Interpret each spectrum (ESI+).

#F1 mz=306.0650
69.0339:31 70.0655:136[C4H8N+] 72.0811:53[C4H10N+] 84.0447:72[C4H6NO+] 84.0810:42[C5H10N+] 86.0966:130[C5H12N+] 120.0806:42[C8H10N+] 128.0168:67[C5H6NOS+] 129.1023:45 162.0588:62[C6H12NO2S+] 174.0225:39 174.0586:65[C7H12NO2S+] 176.0377:51[C6H10NO3S+] 184.0606:36 197.1288:67 202.0713:46[C8H12NO5+] 214.0713:739[C9H12NO5+ loss of C2H4O2S] 216.0325:52[C8H10NO4S+ loss of C3H6O3] 242.0482:343[C10H12NO4S+ loss of CH2O2 + H2O] 260.0591:651[C10H14NO5S+ loss of CH2O2] 278.1061:47 288.0542:999[C11H14NO6S+ loss of H2O] 288.0881:68 306.0643:262[precursor]
-> Best ion formula, uncertain: C11H16NO7S+. Class: Carboxylic acids and derivatives. Estimated probability 0.77. Retention 3.6 min.

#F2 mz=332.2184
69.0703:43[C5H9+] 70.0656:67[C4H8N+] 72.0812:139[C4H10N+] 74.0604:232[C3H8NO+] 86.0966:999[C5H12N+] 118.0864:95[C5H12NO2+] 142.1229:260[C8H16NO+] 150.0584:31 152.1070:53[C9H14NO+] 169.1337:35 173.1287:135[C8H17N2O2+] 183.1136:38 187.1443:471[C9H19N2O2+] 197.1285:46[C10H17N2O2+] 201.1235:96[C9H17N2O3+] 215.1394:434[C10H19N2O3+] 219.1342:416[C9H19N2O4+] 314.2076:47[C15H28N3O4+ loss of H2O]
-> [M+H]+ of C15H29N3O5; a weak lead is Ile-Thr-Val, CCC(C)C(N)C(=O)NC(C(=O)NC(C(=O)O)C(C)C)C(C)O or something close to it. Class: Polypeptides. Estimated probability 0.52. Retention 3.7 min.
Chance of each structure for C15H29N3O5 [M+H]+: 0.41 Ile-Thr-Val, CCC(C)C(N)C(=O)NC(C(=O)NC(C(=O)O)C(C)C)C(C)O; 0.07 Leu-Thr-Val, CC(C)CC(N)C(=O)NC(C(=O)NC(C(=O)O)C(C)C)C(C)O; 0.52 not listed

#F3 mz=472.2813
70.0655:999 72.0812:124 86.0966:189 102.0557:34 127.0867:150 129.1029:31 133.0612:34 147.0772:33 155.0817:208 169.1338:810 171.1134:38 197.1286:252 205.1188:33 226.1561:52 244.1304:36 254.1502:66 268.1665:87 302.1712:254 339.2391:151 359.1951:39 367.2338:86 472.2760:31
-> By mass alone: 169.1338 C9H17N2O+, 155.0817 C7H11N2O2+, 127.0867 C6H11N2O+, 86.0966 C5H12N+, 72.0812 C4H10N+, 70.0655 C4H8N+. Candidate ion formulas, none certain: C26H38N3O5+ (score 0.37, explains 83%). Retention 3.7 min.

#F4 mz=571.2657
55.0548:55[C4H7+] 70.0655:710[C4H8N+] 72.0812:522[C4H10N+] 74.0605:55[C3H8NO+] 86.0967:36 120.0810:34 136.0760:51[C8H10NO+] 166.0866:42 185.0562:58[C7H9N2O4+] 187.1079:999[C8H15N2O3+] 215.1394:46[C10H19N2O3+] 230.1137:219[C9H16N3O4+] 240.0985:48[C10H14N3O4+] 268.0932:266[C11H14N3O5+] 286.1028:134 367.1617:97[C16H23N4O6+]
-> Best ion formula, uncertain: C23H39N8O7S+. This spectrum alone may not be enough to confirm it. Estimated probability 0.75. Retention 3.7 min.
Chance of each structure for C23H38N8O7S [M+H]+: 0.44 CSCCC(NC(=O)C(NC(=O)CNC(=O)C(CCC(N)=O)NC(=O)C(N)Cc1cnc[nH]1)C(C)C)C(=O)O; 0.56 not listed

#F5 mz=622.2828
70.0655:999[C4H8N+] 127.0344:34 165.1027:140[C9H13N2O+] 171.0768:55[C7H11N2O3+] 173.8564:33 187.1081:470[C8H15N2O3+] 211.1073:37 229.1547:41[C11H21N2O3+] 244.1299:39 309.7964:37 333.1545:72[C15H25O8+] 357.1779:92[C15H25N4O6+] 379.1580:61[C12H23N6O8+] 408.1886:70[C18H26N5O6+] 454.2271:37 502.4285:37
-> Ion C27H40N7O10+, likely [M+H]+ of C27H39N7O10; structure open. Class: Polypeptides. Estimated probability 0.90. Retention 3.7 min.
Chance of each structure for C27H39N7O10 [M+H]+: 0.18 CC(NC(=O)C1CCCN1C(=O)CNC(=O)C1CC(O)CN1C(=O)C1CCCN1C(=O)CNC(=O)C1CCC(=O)N1)C(=O)O (in silico); 0.82 not listed

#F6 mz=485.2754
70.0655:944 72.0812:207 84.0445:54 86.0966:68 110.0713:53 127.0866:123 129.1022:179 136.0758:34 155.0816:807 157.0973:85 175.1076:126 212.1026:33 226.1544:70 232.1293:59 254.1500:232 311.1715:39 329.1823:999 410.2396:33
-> By mass alone: 157.0973 C7H13N2O2+, 155.0816 C7H11N2O2+, 129.1022 C6H13N2O+, 127.0866 C6H11N2O+, 110.0713 C5H8N3+, 86.0966 C5H12N+, 84.0445 C4H6NO+, 72.0812 C4H10N+, 70.0655 C4H8N+. Retention 3.8 min.

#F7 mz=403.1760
60.0562:61 70.0655:216[C4H8N+] 72.0812:50[C4H10N+] 86.0966:211[C5H12N+] 112.0870:81[C5H10N3+] 143.1180:45[C7H15N2O+] 157.1086:37 183.1243:89[C8H15N4O+] 195.0762:61[C9H11N2O3+] 200.1508:76[C8H18N5O+] 213.0872:166[C9H13N2O4+] 255.1088:83[C10H15N4O4+] 272.1357:999[C10H18N5O4+] 375.1813:206[C14H27N6O4S+ loss of CO] 403.1763:280[precursor]
-> Best ion formula, uncertain: C15H27N6O5S+. Estimated probability 0.64. Retention 3.8 min.
Chance of each structure for C15H28N6O6S [M+H-H2O]+: 0.47 Arg-Asp-Met, CSCCC(NC(=O)C(CC(=O)O)NC(=O)C(N)CCCN=C(N)N)C(=O)O; 0.53 not listed

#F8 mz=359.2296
55.0548:30 70.0655:104[C4H8N+] 72.0812:999[C4H10N+] 84.0447:63[C4H6NO+] 84.0811:52[C5H10N+] 86.0966:427[C5H12N+] 117.1023:242[C5H13N2O+] 129.1024:58[C6H13N2O+] 132.1021:63[C6H14NO2+] 143.1180:164[C7H15N2O+] 171.1130:64[C8H15N2O2+] 189.1238:122[C8H17N2O3+] 194.0812:56[C10H12NO3+] 197.1280:52[C10H17N2O2+] 211.1081:176[C10H15N2O3+] 228.1345:340[C10H18N3O3+] 242.1505:142[C11H20N3O3+] 243.1342:73[C11H19N2O4+] 260.1608:49[C11H22N3O4+ loss of C5H9NO] 359.2292:32[precursor]
-> [M+H]+ of C16H30N4O5; a weak lead is Leu-Gln-Val, CC(C)CC(N)C(=O)NC(CCC(N)=O)C(=O)NC(C(=O)O)C(C)C or something close to it. Estimated probability 0.52. Retention 3.8 min.
Chance of each structure for C16H30N4O5 [M+H]+: 0.07 Leu-Gln-Val, CC(C)CC(N)C(=O)NC(CCC(N)=O)C(=O)NC(C(=O)O)C(C)C; 0.05 Val-Gln-Ile, CCC(C)C(NC(=O)C(CCC(N)=O)NC(=O)C(N)C(C)C)C(=O)O; 0.04 Val-Gln-Leu, CC(C)CC(NC(=O)C(CCC(N)=O)NC(=O)C(N)C(C)C)C(=O)O; 0.84 not listed

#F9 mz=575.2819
70.0655:999[C4H8N+] 72.0812:102[C4H10N+] 84.0447:47[C4H6NO+] 86.0966:118[C5H12N+] 98.0602:39 110.0713:127[C5H8N3+] 115.0862:40 120.0809:232[C8H10N+] 126.0552:45[C6H8NO2+] 143.1179:31 171.1126:31 183.1492:32 216.0988:35 217.1340:254[C13H17N2O+] 226.1193:94[C10H16N3O3+] 245.1290:119[C14H17N2O2+] 331.1629:86 428.2157:62
-> [M+H]+ of C27H38N6O8; probably NC(=O)CCC(NC(=O)C1CCCN1C(=O)C1CCCN1C(=O)C(N)Cc1ccccc1)C(=O)NC(CO)C(=O)O or a near isomer. Class: Polypeptides. Estimated probability 0.72. Retention 3.9 min.
Chance of each structure for C27H38N6O8 [M+H]+: 0.72 NC(=O)CCC(NC(=O)C1CCCN1C(=O)C1CCCN1C(=O)C(N)Cc1ccccc1)C(=O)NC(CO)C(=O)O; 0.28 not listed

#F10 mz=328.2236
70.0655:999[C4H8N+] 72.0811:135[C4H10N+] 86.0966:61[C5H12N+] 169.1337:478[C9H17N2O+] 183.1494:116[C10H19N2O+] 197.1286:246[C10H17N2O2+] 211.1442:65[C11H19N2O2+] 215.1393:110[C10H19N2O3+] 229.1550:438[C11H21N2O3+ loss of C5H9NO] 231.1705:48[C11H23N2O3+ loss of C5H7NO] 328.2234:157[precursor]
-> [M+H]+ of C16H29N3O4; a weak lead is Diprotin B, CC(C)CC(NC(=O)C1CCCN1C(=O)C(N)C(C)C)C(=O)O or something close to it. Class: Carboxylic acids and derivatives. Estimated probability 0.52. Retention 3.9 min.
Chance of each structure for C16H29N3O4 [M+H]+: 0.30 Diprotin B, CC(C)CC(NC(=O)C1CCCN1C(=O)C(N)C(C)C)C(=O)O; 0.11 CCC(C)C(NC(=O)C1CCCN1C(=O)C(N)C(C)C)C(=O)O; 0.59 not listed

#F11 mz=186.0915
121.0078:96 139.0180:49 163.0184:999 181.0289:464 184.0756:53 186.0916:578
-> Best ion formula, uncertain: C12H12NO+. This spectrum alone may not be enough to confirm it. Some main peaks are unassigned, so the spectrum may be mixed. Retention 3.9 min.

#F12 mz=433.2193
70.0655:595[C4H8N+] 72.0812:81[C4H10N+] 84.0446:162[C4H6NO+] 86.0966:182[C5H12N+] 110.0715:32 112.0870:146[C5H10N3+] 113.0709:42[C5H9N2O+] 115.0868:117[C5H11N2O+] 116.0706:79[C5H10NO2+] 120.0808:293[C8H10N+] 129.0654:35 140.0820:52[C6H10N3O+] 154.0611:31 166.0865:146[C9H12NO2+] 181.0972:108[C9H13N2O2+] 201.1233:31 206.0926:34 208.1082:30 209.0924:165[C10H13N2O3+] 226.1186:33 240.1452:51[C10H18N5O2+] 251.1138:112[C11H15N4O3+] 252.0980:33 268.1403:155[C11H18N5O3+] 269.1245:49[C11H17N4O4+] 286.1513:999[C11H20N5O4+] 433.2197:834[precursor]
-> Ion C20H29N6O5+, likely [M+H]+ of C20H28N6O5; structure open. Estimated probability 0.85. Retention 3.9 min.
Chance of each structure: 0.16 N=C(N)NCCCC(NC(=O)C1CCC(=O)N1)C(=O)NC(Cc1ccccc1)C(=O)O as [M+H]+ (in silico); 0.05 Glu-Arg-Phe, NC(N)=NCCCC(NC(=O)C(N)CCC(=O)O)C(=O)NC(Cc1ccccc1)C(=O)O as [M+H-H2O]+; 0.79 not listed

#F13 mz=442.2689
70.0655:999[C4H8N+] 72.0811:110[C4H10N+] 84.0449:34 84.0812:32 86.0966:132[C5H12N+] 127.0865:107[C6H11N2O+] 143.1182:51[C7H15N2O+] 147.0771:31 155.0817:230[C7H11N2O2+] 169.1337:344[C9H17N2O+] 173.0926:32 175.1084:47[C7H15N2O3+] 197.1286:132[C10H17N2O2+] 212.1038:33 254.1498:42[C12H20N3O3+] 268.1673:38 272.1608:523[C12H22N3O4+] 329.1812:43[C14H25N4O5+] 339.2382:65 367.2325:42 442.2690:32[precursor]
-> [M+H]+ of C20H35N5O6; a weak lead is CCC(C)C(N)C(=O)N1CCCC1C(=O)NCC(=O)NC(C(=O)NCC(=O)O)C(C)C or something close to it. Class: Polypeptides. Estimated probability 0.51. Retention 3.9 min.

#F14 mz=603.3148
70.0655:909[C4H8N+] 72.0811:91[C4H10N+] 86.0965:53[C5H12N+] 130.0501:84[C5H8NO3+] 136.0759:290[C8H10NO+] 147.0765:447[C5H11N2O3+] 169.1337:243[C9H17N2O+] 197.1285:209[C10H17N2O2+] 227.1036:90 233.1280:78[C13H17N2O2+] 244.1294:999[C10H18N3O4+] 261.1239:49[C14H17N2O3+] 407.1929:46[C19H27N4O6+]
-> [M+H]+ of C29H42N6O8; probably CC(C)C(N)C(=O)N1CCCC1C(=O)NC(Cc1ccc(O)cc1)C(=O)N1CCCC1C(=O)NC(CCC(N)=O)C(=O)O or a near isomer. Class: Polypeptides. Estimated probability 0.78. Retention 3.9 min.
Chance of each structure for C29H42N6O8 [M+H]+: 0.78 CC(C)C(N)C(=O)N1CCCC1C(=O)NC(Cc1ccc(O)cc1)C(=O)N1CCCC1C(=O)NC(CCC(N)=O)C(=O)O; 0.22 not listed

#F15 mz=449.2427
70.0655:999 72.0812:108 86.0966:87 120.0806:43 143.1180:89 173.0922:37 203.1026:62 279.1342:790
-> By mass alone: 143.1180 C7H15N2O+, 86.0966 C5H12N+, 72.0812 C4H10N+, 70.0655 C4H8N+. Retention 4.0 min.

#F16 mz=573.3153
68.0498:38 70.0655:999[C4H8N+] 72.0811:118[C4H10N+] 86.0602:363[C4H8NO+] 86.0964:132[C5H12N+] 112.0871:307[C5H10N3+] 115.0868:51[C5H11N2O+] 116.0706:99[C5H10NO2+] 120.0811:86[C8H10N+] 127.0866:246[C6H11N2O+] 129.1028:79[C6H13N2O+] 140.0818:54[C6H10N3O+] 143.0816:141[C6H11N2O2+] 154.0979:86[C7H12N3O+] 155.0820:263[C7H11N2O2+] 157.1086:146[C6H13N4O+] 169.1086:464[C7H13N4O+] 171.0768:189[C7H11N2O3+] 197.1032:186 201.1245:39 217.1336:99[C13H17N2O+] 247.1296:56 263.1393:39 286.1031:188[C11H16N3O6+] 302.1512:50[C16H20N3O3+] 413.2302:52[C21H29N6O3+] 417.1981:249 573.3158:295[precursor]
-> [M+H]+ of C27H40N8O6; a weak lead is NC(N)=NCCCC(N)C(=O)NCC(=O)N1CCCC1C(=O)NC(Cc1ccccc1)C(=O)N1CCCC1C(=O)O or something close to it. Estimated probability 0.52. Retention 4.0 min.
Chance of each structure for C27H40N8O6 [M+H]+: 0.42 NC(N)=NCCCC(N)C(=O)NCC(=O)N1CCCC1C(=O)NC(Cc1ccccc1)C(=O)N1CCCC1C(=O)O; 0.58 not listed

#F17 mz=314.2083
56.0500:80[C3H6N+] 58.0657:35 69.0703:53[C5H9+] 70.0656:197[C4H8N+] 72.0812:105[C4H10N+] 84.0810:35 86.0967:406[C5H12N+] 90.0553:46[C3H8NO2+] 98.0966:176[C6H12N+] 112.1122:218[C7H14N+] 141.1389:66[C8H17N2+] 155.1181:512[C8H15N2O+] 157.1335:36 169.1339:267[C9H17N2O+] 197.1287:420[C10H17N2O2+] 201.1236:999[C9H17N2O3+] 314.2077:110[precursor]
-> Ion C15H28N3O4+, likely [M+H]+ of C15H27N3O4; structure open. Class: Carboxylic acids and derivatives. Estimated probability 0.78. Retention 4.0 min.

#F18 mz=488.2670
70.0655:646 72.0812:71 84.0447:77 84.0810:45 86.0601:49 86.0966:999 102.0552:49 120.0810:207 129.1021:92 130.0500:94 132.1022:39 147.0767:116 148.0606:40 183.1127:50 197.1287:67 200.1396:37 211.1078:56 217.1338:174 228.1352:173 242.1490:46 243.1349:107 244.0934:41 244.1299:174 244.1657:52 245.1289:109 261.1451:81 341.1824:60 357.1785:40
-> By mass alone: 147.0767 C5H11N2O3+, 130.0500 C5H8NO3+, 129.1021 C6H13N2O+, 120.0810 C8H10N+, 86.0966 C5H12N+, 84.0447 C4H6NO+, 72.0812 C4H10N+, 70.0655 C4H8N+. Retention 4.0 min.

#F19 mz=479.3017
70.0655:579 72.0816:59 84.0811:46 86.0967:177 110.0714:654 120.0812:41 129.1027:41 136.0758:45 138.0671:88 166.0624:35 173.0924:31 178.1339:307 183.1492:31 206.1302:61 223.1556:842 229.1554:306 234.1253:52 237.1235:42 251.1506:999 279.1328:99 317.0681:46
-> By mass alone: 110.0714 C5H8N3+, 86.0967 C5H12N+, 70.0655 C4H8N+. Candidate ion formulas, none certain: C28H39N4O3+ (score 0.20, explains 87%). Retention 4.0 min.

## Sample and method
Source given for the study: 818|Bacteroides thetaiotaomicron
Instrument: Q Exactive
Study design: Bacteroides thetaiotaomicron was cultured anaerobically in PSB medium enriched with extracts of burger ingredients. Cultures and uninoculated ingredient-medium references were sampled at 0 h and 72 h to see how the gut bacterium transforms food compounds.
Medium: PSB
Method: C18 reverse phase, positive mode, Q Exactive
Extract: C18 SPE, methanol-water (1:1)
Treatment: Onions extract
Time: 72 h
Project: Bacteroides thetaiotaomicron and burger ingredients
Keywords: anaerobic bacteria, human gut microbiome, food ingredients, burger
